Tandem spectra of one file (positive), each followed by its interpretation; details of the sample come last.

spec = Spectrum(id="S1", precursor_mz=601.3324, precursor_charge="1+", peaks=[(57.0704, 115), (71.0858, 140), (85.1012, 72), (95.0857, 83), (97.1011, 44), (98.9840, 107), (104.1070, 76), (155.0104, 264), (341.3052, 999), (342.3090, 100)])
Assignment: Tentatively the lipid LPI 18:0 (C27H53O12P, [M+H]+). (p = 0.62). tR 489 s.
Peak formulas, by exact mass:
  341.3052 C21H41O3+
  155.0104 C3H8O5P+
  98.9840 H4O4P+
  97.1011 C7H13+
  95.0857 C7H11+
  85.1012 C6H13+
  71.0858 C5H11+
  57.0704 C4H9+

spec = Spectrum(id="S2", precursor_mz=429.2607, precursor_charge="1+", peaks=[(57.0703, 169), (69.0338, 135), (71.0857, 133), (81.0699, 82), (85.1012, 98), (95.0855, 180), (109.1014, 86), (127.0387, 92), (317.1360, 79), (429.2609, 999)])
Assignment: Fragments with one fitting formula: 127.0387 C6H7O3+, 109.1014 C8H13+, 95.0855 C7H11+, 85.1012 C6H13+, 81.0699 C6H9+, 71.0857 C5H11+, 69.0338 C4H5O+, 57.0703 C4H9+. tR 513 s.

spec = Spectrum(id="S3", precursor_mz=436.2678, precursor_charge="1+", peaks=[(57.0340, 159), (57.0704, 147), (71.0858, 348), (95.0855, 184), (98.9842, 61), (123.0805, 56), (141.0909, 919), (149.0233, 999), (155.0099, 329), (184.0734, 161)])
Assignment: Best ion formula, uncertain: C24H38NO6+. Class: Benzene and substituted derivatives. (p = 0.70). tR 515 s.
Peak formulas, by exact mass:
  184.0734 C9H12O4+•
  149.0233 C8H5O3+
  141.0909 C8H13O2+
  123.0805 C8H11O+
  95.0855 C7H11+
  71.0858 C5H11+
  57.0704 C4H9+
  57.0340 C3H5O+

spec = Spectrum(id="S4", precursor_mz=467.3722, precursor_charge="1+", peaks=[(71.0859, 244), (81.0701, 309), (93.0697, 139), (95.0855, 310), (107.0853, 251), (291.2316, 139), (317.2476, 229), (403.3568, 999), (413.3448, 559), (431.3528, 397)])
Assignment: Best ion formula, uncertain: C28H51O5+. (p = 0.86). tR 516 s.
Peak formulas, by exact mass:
  431.3528 C28H47O3+ (2 H2O lost)
  403.3568 C27H47O2+ (CH2O2 + H2O lost)
  291.2316 C19H31O2+ (C9H20O3 lost)
  107.0853 C8H11+
  95.0855 C7H11+
  93.0697 C7H9+
  81.0701 C6H9+
  71.0859 C5H11+

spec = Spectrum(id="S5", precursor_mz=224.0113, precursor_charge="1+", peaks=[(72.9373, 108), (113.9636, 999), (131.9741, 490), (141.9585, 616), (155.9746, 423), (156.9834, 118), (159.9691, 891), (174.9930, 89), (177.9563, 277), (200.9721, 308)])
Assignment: Reads as inorganic or metal-containing ion. (p = 0.80). tR 517 s.

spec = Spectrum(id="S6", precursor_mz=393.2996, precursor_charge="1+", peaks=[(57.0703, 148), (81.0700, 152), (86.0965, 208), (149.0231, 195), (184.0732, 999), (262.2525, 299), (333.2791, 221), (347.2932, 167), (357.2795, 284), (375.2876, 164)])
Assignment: Mass differences fit 2 H2O to 357.2795, CH2O2 to 347.2932, C2H4O2 to 333.2791. Fragments with one fitting formula: 86.0965 C5H12N+, 81.0700 C6H9+, 57.0703 C4H9+. tR 517 s.

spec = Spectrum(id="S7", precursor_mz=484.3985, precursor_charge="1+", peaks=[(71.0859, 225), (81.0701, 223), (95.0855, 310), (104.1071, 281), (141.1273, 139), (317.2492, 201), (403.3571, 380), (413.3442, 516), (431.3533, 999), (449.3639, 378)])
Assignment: Best ion formula, uncertain: C28H54NO5+. (p = 0.90). tR 520 s.
Peak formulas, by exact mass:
  449.3639 C28H49O4+ (H2O + NH3 lost)
  431.3533 C28H47O3+ (2 H2O + NH3 lost)
  403.3571 C27H47O2+ (CH7NO3 lost)
  141.1273 C9H17O+
  95.0855 C7H11+
  81.0701 C6H9+
  71.0859 C5H11+

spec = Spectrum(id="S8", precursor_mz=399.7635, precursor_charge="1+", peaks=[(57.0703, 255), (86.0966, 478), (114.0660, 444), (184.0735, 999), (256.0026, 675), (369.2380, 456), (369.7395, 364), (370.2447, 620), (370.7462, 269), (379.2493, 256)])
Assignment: Fragments with one fitting formula: 114.0660 C4H8N3O+, 86.0966 C5H12N+, 57.0703 C4H9+. tR 521 s.

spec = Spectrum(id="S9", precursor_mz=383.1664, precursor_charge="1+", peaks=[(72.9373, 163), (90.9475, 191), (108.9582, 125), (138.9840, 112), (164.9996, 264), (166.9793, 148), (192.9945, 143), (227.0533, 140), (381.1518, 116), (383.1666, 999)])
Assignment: Probably not a sample metabolite as such: iron adduct ion, FeC14H35N2O4S+. (p = 0.58). tR 526 s.

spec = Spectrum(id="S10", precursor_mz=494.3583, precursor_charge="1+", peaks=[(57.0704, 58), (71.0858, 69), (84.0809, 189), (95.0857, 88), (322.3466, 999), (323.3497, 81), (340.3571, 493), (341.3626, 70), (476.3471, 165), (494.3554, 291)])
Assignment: Probably LPE O-20:1, C25H52NO6P, as [M+H]+. (p = 0.86). tR 527 s.
Peak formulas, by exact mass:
  494.3554 precursor
  340.3571 C22H46NO+ (C3H7O5P lost)
  322.3466 C22H44N+ (C3H9O6P lost)
  95.0857 C7H11+
  84.0809 C5H10N+
  71.0858 C5H11+
  57.0704 C4H9+

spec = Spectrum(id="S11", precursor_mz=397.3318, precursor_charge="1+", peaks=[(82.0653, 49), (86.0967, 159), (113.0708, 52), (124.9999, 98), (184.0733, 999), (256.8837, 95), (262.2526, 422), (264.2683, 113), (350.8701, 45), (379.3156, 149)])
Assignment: Fragments with one fitting formula: 113.0708 C5H9N2O+, 86.0967 C5H12N+. tR 529 s.

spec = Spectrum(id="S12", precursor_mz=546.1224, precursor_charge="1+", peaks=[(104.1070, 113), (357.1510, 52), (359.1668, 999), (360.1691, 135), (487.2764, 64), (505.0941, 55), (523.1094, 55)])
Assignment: Candidate ion formulas, none certain: C15H31N3NaO13P2+ (86% of fragment height). Top candidate: [M+Na]+ of C15H31N3O13P2. If C15H31N3NaO13P2+: main product ions: 505.0941 C13H28N2NaO13P2+, 359.1668 C12H27N2O10+, 357.1510 C12H25N2O10+, 104.1070 C5H14NO+. tR 532 s.

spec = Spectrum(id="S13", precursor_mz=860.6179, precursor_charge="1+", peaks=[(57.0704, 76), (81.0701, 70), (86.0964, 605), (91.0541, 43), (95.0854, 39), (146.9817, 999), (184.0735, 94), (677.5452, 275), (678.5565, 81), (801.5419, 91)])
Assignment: Best ion formula, uncertain: C48H88NNaO8P+. (p = 0.61). tR 534 s.
Peak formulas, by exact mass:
  801.5419 C45H79NaO8P+ (C3H9N lost)
  146.9817 C2H5NaO4P+
  91.0541 C7H7+
  86.0964 C5H12N+
  81.0701 C6H9+
  57.0704 C4H9+

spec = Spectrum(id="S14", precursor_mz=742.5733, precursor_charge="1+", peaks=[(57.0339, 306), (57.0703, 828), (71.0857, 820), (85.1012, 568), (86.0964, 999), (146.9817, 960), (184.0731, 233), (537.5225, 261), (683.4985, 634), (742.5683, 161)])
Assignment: Likely formula C40H82NO7P ([M+Na]+, ion C40H82NNaO7P+). Class: Glycerophospholipids. (p = 0.86). tR 535 s.
Peak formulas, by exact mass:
  742.5683 precursor
  683.4985 C37H73NaO7P+ (C3H9N lost)
  537.5225 C35H69O3+
  146.9817 C2H5NaO4P+
  86.0964 C5H12N+
  85.1012 C6H13+
  71.0857 C5H11+
  57.0703 C4H9+
  57.0339 C3H5O+

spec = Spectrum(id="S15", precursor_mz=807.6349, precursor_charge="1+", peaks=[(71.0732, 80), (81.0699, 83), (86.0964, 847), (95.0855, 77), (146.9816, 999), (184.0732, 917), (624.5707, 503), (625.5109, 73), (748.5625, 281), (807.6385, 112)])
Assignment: Best ion formula, uncertain: C45H89N2NaO6P+. (p = 0.61). tR 535 s.
Peak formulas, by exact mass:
  807.6385 precursor
  748.5625 C42H80NNaO6P+ (C3H9N lost)
  146.9816 C2H5NaO4P+
  95.0855 C7H11+
  86.0964 C5H12N+
  81.0699 C6H9+

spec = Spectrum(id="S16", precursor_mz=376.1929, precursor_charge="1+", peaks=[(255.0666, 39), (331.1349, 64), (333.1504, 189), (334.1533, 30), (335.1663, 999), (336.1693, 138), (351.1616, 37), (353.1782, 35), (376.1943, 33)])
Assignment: Candidate ion formulas, none certain: C21H30NO3S+ (59% of fragment height). tR 537 s.

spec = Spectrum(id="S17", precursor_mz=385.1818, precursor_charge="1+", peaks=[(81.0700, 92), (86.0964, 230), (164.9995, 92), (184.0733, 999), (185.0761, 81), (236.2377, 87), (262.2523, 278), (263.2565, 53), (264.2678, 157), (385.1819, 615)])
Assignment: Fragments with one fitting formula: 86.0964 C5H12N+, 81.0700 C6H9+. tR 539 s.

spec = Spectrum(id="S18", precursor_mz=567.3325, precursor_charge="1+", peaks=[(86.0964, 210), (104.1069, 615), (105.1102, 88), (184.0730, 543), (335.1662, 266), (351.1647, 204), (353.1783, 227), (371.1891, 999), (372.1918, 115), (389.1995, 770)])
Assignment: Fragments with one fitting formula: 104.1069 C5H14NO+, 86.0964 C5H12N+. Commonly read as 104.1069 (choline), though other structures fit. tR 540 s.

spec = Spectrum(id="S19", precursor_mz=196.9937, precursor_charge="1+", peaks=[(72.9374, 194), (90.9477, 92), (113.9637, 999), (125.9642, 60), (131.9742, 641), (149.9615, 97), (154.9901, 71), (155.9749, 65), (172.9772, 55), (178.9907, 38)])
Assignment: Reads as inorganic or metal-containing ion. (p = 0.80). tR 546 s.

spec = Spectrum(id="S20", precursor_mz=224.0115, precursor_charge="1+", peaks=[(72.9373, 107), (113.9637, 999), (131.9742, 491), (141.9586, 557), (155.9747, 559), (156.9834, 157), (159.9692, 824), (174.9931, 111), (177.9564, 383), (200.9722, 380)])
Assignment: Reads as inorganic or metal-containing ion. (p = 0.80). tR 547 s.

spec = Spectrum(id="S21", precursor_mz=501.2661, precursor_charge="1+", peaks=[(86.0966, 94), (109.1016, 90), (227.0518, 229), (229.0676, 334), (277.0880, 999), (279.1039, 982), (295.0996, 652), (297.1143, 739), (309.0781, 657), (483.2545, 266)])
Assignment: Best ion formula, uncertain: C21H37N6O8+. The call may need more than this one scan. (p = 0.57). tR 553 s.
Peak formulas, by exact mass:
  483.2545 C21H35N6O7+ (H2O lost)
  309.0781 C7H13N6O8+ (C14H24 lost)
  297.1143 C7H17N6O7+
  295.0996 C7H15N6O7+
  279.1039 C7H15N6O6+
  277.0880 C7H13N6O6+
  109.1016 C8H13+
  86.0966 C5H12N+

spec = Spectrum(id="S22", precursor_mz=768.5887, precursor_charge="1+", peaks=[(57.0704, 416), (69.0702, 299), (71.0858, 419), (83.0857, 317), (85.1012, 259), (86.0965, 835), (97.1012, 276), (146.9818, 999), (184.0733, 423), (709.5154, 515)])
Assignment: Best ion formula, uncertain: C42H84NNaO7P+. Class: Glycerophospholipids. (p = 0.85). tR 555 s.
Peak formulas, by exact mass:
  709.5154 C39H75NaO7P+ (C3H9N lost)
  146.9818 C2H5NaO4P+
  97.1012 C7H13+
  86.0965 C5H12N+
  85.1012 C6H13+
  83.0857 C6H11+
  71.0858 C5H11+
  69.0702 C5H9+
  57.0704 C4H9+

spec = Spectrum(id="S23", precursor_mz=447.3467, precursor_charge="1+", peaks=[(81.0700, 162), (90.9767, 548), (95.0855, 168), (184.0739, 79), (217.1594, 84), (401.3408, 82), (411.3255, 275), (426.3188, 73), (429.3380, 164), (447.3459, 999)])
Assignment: Mass differences fit 2 H2O to 411.3255, CH2O2 to 401.3408. Fragments with one fitting formula: 95.0855 C7H11+, 81.0700 C6H9+. tR 555 s.

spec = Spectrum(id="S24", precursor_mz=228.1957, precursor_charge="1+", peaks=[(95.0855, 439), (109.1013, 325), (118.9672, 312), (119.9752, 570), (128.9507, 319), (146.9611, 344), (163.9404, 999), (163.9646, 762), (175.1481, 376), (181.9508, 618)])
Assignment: Ion formula C13H26NO2+; adduct and structure open. This scan alone may not settle the call. Some main peaks are unassigned, so the spectrum may be mixed. tR 558 s.

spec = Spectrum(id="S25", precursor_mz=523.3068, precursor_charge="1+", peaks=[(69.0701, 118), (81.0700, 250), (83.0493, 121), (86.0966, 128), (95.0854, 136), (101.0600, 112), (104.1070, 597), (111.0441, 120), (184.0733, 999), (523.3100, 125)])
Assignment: Fragments with one fitting formula: 111.0441 C6H7O2+, 104.1070 C5H14NO+, 101.0600 C5H9O2+, 95.0854 C7H11+, 86.0966 C5H12N+, 83.0493 C5H7O+, 81.0700 C6H9+, 69.0701 C5H9+. Commonly read as 104.1070 (choline), though other structures fit. tR 559 s.

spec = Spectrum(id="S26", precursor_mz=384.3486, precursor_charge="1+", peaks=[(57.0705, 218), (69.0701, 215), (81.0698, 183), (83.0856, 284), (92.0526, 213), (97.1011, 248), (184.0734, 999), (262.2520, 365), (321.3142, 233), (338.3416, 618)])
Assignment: Fragments with one fitting formula: 97.1011 C7H13+, 83.0856 C6H11+, 81.0698 C6H9+, 69.0701 C5H9+, 57.0705 C4H9+. tR 563 s.

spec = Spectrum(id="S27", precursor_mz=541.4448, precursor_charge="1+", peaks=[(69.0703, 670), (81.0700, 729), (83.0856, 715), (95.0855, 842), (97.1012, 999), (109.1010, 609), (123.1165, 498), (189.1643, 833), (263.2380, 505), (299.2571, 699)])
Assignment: Best ion formula, uncertain: C32H61O6+. Another ion of the same compound would help confirm this. (p = 0.55). tR 565 s.
Peak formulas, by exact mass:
  299.2571 C18H35O3+
  263.2380 C18H31O+
  189.1643 C14H21+
  123.1165 C9H15+
  109.1010 C8H13+
  97.1012 C7H13+
  95.0855 C7H11+
  83.0856 C6H11+
  81.0700 C6H9+
  69.0703 C5H9+

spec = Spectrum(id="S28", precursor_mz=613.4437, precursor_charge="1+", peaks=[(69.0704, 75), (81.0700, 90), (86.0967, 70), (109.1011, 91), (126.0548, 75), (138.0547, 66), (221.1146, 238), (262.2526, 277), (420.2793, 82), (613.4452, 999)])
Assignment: Fragments with one fitting formula: 138.0547 C7H8NO2+, 126.0548 C6H8NO2+, 109.1011 C8H13+, 86.0967 C5H12N+, 81.0700 C6H9+, 69.0704 C5H9+. Commonly read as 86.0967 (leucine or isoleucine immonium), though other structures fit. tR 566 s.

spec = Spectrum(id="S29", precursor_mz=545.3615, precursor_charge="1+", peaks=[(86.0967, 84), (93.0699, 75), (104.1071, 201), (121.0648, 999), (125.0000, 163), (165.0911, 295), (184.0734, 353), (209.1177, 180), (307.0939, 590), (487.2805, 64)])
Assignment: Fragments with one fitting formula: 121.0648 C8H9O+, 104.1071 C5H14NO+, 93.0699 C7H9+, 86.0967 C5H12N+. Commonly read as 104.1071 (choline), though other structures fit. tR 570 s.

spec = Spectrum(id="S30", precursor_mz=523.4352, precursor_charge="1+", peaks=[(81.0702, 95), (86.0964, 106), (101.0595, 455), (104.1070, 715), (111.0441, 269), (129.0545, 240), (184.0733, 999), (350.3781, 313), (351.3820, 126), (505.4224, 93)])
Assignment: Fragments with one fitting formula: 129.0545 C6H9O3+, 111.0441 C6H7O2+, 104.1070 C5H14NO+, 101.0595 C5H9O2+, 86.0964 C5H12N+, 81.0702 C6H9+. Commonly read as 104.1070 (choline), though other structures fit. tR 573 s.

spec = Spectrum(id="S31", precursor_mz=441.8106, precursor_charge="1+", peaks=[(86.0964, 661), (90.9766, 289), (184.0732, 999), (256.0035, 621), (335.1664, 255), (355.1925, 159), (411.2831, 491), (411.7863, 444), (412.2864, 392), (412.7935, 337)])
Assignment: Fragments with one fitting formula: 86.0964 C5H12N+. tR 582 s.

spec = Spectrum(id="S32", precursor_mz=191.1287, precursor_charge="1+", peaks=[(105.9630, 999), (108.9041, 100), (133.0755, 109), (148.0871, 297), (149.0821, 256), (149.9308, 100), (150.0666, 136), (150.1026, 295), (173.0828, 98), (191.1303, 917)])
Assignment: Best ion formula, uncertain: C10H15N4+. This scan alone may not settle the call. tR 583 s.

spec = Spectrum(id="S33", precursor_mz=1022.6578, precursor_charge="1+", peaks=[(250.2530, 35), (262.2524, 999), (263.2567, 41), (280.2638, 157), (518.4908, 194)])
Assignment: Likely formula C52H95NO18 ([M+H]+, ion C52H96NO18+). Class: Sphingolipids. (p = 0.95). tR 585 s.
Possible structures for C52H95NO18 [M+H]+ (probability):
  CCCCCCCCCC=CCCC=CC(O)C(COC1OC(CO)C(OC2OC(CO)C(OC3OC(CO)C(O)C(O)C3O)C(O)C2O)C(O)C1O)NC(=O)CCCCCCCCCCCCCCC 0.10
  none of these 0.90
Peak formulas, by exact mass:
  518.4908 C34H64NO2+
  280.2638 C18H34NO+
  262.2524 C18H32N+

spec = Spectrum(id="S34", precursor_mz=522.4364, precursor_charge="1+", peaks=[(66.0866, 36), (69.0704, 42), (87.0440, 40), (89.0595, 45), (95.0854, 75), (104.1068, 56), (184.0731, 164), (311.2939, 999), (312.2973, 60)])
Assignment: Candidate ion formulas, none certain: C28H60NO7+ (52% of fragment height). Fragments with one fitting formula: 104.1068 C5H14NO+, 95.0854 C7H11+. tR 595 s.

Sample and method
Species: Homo sapiens
MS platform: Q Exactive
This injection: material: serum (NIST SRM 1950); dose: dilution factor 1; method: Kinetex 1.7 um C18; extract: 80% ethanol
Project: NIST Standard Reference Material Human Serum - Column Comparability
